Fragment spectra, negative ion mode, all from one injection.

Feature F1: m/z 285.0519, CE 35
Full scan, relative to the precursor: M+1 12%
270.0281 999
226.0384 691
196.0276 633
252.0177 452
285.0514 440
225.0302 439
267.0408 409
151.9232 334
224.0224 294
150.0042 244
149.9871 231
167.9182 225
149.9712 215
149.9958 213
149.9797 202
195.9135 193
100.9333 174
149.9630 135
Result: Ion formula probably C14H9N2O5-. Retention 8.7 min.

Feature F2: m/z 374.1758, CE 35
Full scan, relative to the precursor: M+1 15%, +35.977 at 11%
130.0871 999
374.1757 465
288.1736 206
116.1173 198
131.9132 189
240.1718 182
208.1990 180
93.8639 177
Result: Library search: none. Ranked ion formulas (unconfirmed): C16H28N3O5S-, score 0.10. Precursor loses C3H2O3 to 288.1736. Retention 8.2 min.

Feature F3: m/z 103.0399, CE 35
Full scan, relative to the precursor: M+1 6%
59.0136 999 C2H3O2-
103.0398 209 precursor
57.0344 127 C3H5O-
74.7416 114
91.7243 113
79.8489 111
Result: Ion formula C4H7O3-; adduct and structure open. Retention 7.6 min.

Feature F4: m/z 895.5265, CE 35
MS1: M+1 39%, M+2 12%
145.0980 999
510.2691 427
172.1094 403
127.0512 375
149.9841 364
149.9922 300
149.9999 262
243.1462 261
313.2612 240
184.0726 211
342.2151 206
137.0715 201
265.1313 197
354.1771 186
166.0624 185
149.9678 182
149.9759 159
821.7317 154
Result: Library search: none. Formula: undetermined. Retention 7.9 min.

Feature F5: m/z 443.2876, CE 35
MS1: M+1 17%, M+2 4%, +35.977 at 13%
399.2615 999
130.0869 621 C6H12NO2-
129.1028 604 C6H13N2O-
242.1872 315 C12H24N3O2-
143.1187 161 C7H15N2O-
268.1668 147 C13H22N3O3-
355.2715 146 C18H35N4O3-
289.7271 121
102.0517 117
181.1139 115
189.0668 105 C10H9N2O2-
51.9715 105
115.1279 104
Result: Likely formula C21H40N4O6 ([M-H]-, ion C21H39N4O6-). Retention 7.9 min.

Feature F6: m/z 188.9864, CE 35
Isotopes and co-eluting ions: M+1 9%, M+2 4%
109.0292 999 C6H5O2-
79.9572 165
188.9860 165 precursor
149.9871 115
149.9770 96
149.9681 78
150.0059 67
149.9959 61
100.9534 60
100.9333 51
Result: Likely formula C6H6O5S ([M-H]-, ion C6H5O5S-). Retention 8.4 min.
Possible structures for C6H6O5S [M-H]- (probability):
Quinol sulfate, O=S(=O)(O)Oc1ccc(O)cc1 0.30
Dobesilic acid, O=S(=O)(O)c1cc(O)ccc1O 0.07
resorcinol sulfate, O=S(=O)(O)Oc1cccc(O)c1 0.07
other 0.56

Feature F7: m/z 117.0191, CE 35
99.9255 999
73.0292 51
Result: Ion formula C4H5O4-; adduct and structure open. Much of the strong signal is not assigned to this ion. The spectrum may be mixed. Retention 8.1 min.

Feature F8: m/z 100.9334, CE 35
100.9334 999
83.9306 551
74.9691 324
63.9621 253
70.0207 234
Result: Reads as inorganic or metal-containing ion. Retention 7.8 min.

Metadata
Organism or sample type: Homo sapiens
Instrument: Thermo Fusion Tribrid Orbitrap
Preparation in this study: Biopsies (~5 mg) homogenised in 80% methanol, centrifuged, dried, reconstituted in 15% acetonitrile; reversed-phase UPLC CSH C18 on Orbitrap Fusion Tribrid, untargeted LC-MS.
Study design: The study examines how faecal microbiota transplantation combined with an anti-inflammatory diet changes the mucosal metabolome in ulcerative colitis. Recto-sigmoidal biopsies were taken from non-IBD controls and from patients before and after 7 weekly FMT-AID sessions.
Treatment: before FMT-AID
Material: colon biopsy
Clinical group: ulcerative colitis
This injection: chromatography: Reversed phase; ACQUITY UPLC CSH C18 (100 x 1 mm, 1.7 um)
Project: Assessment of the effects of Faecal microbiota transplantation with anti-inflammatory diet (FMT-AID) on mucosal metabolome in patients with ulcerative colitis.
